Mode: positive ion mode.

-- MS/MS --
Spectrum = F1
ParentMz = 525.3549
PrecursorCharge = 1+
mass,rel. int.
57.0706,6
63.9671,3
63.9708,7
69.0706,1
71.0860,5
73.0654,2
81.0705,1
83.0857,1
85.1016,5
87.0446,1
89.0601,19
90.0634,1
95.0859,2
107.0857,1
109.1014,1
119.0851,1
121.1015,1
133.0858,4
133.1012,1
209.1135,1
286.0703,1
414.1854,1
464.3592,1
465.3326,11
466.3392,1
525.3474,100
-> Fragments with one fitting formula: 95.0859 C7H11+, 89.0601 C4H9O2+, 85.1016 C6H13+, 71.0860 C5H11+, 57.0706 C4H9+. Eluted at 496 s.

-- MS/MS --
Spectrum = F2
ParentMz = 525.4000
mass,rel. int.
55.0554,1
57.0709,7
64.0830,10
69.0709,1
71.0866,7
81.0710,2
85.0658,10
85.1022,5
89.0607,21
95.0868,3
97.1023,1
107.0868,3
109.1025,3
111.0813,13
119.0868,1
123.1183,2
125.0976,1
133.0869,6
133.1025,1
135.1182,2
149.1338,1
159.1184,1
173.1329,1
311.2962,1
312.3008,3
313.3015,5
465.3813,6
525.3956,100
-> Fragments with one fitting formula: 111.0813 C7H11O+. Eluted at 502 s.

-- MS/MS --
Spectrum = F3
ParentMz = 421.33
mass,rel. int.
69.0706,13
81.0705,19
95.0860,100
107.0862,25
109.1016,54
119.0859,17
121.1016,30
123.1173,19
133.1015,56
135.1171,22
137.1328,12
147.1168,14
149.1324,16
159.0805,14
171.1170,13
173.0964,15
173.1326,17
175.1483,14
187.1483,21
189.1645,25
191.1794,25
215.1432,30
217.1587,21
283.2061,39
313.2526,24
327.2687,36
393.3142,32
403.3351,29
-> Fragments with one fitting formula: 173.1326 C13H17+, 109.1016 C8H13+, 107.0862 C8H11+, 95.0860 C7H11+, 81.0705 C6H9+. Eluted at 499 s.

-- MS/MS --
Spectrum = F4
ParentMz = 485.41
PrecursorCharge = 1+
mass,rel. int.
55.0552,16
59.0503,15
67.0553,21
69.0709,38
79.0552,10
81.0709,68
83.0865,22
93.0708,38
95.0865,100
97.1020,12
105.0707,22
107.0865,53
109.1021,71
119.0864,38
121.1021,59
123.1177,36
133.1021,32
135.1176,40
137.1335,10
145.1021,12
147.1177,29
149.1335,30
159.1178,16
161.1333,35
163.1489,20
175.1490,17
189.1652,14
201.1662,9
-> Fragments with one fitting formula: 163.1489 C12H19+, 119.0864 C9H11+, 109.1021 C8H13+, 105.0707 C8H9+, 97.1020 C7H13+. Eluted at 504 s.

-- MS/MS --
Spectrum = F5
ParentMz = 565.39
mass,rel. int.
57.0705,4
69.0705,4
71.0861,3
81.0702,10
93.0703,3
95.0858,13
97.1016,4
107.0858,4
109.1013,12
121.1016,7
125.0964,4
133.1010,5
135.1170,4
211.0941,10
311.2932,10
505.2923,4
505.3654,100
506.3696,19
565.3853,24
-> Fragments with one fitting formula: 109.1013 C8H13+, 95.0858 C7H11+, 81.0702 C6H9+. Eluted at 494 s.

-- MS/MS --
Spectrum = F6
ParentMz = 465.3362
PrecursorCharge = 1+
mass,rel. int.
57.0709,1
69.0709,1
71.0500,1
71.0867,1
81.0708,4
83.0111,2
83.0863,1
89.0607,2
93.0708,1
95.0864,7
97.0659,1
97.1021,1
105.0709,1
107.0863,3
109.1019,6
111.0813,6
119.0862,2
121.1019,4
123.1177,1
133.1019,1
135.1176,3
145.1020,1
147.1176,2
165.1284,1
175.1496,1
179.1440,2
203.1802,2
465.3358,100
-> Fragments with one fitting formula: 119.0862 C9H11+, 111.0813 C7H11O+, 109.1019 C8H13+, 107.0863 C8H11+, 95.0864 C7H11+. Eluted at 490 s.

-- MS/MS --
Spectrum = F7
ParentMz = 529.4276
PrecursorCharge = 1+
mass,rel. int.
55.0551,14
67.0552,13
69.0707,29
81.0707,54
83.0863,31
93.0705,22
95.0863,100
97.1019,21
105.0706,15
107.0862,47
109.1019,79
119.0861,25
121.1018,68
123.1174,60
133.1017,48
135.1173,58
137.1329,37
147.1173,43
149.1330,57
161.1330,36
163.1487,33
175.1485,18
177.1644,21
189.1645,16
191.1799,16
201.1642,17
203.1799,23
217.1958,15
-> Fragments with one fitting formula: 137.1329 C10H17+, 109.1019 C8H13+, 107.0862 C8H11+, 95.0863 C7H11+, 81.0707 C6H9+. Eluted at 488 s.

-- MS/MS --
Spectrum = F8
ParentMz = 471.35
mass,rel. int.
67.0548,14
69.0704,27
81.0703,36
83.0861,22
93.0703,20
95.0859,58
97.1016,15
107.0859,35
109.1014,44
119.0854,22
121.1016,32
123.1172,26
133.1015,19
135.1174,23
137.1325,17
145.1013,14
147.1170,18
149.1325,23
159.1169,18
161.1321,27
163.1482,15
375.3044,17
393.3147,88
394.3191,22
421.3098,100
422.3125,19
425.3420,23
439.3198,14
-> Fragments with one fitting formula: 109.1014 C8H13+, 107.0859 C8H11+, 95.0859 C7H11+, 81.0703 C6H9+, 69.0704 C5H9+. Eluted at 496 s.

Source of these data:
Organism or sample type: Euphorbiaceae
Mass spectrometer: Q-Exactive Plus
Study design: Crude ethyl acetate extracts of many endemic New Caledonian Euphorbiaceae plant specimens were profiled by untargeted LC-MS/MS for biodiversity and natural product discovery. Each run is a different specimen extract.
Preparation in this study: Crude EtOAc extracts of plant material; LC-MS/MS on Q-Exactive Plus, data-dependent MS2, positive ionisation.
Material: plant crude extract
Extract: ethyl acetate
Method: Q-Exactive Plus, ddMS2, positive mode
Setting: New Caledonia
Project: New Caledonian Euphorbiaceae part2
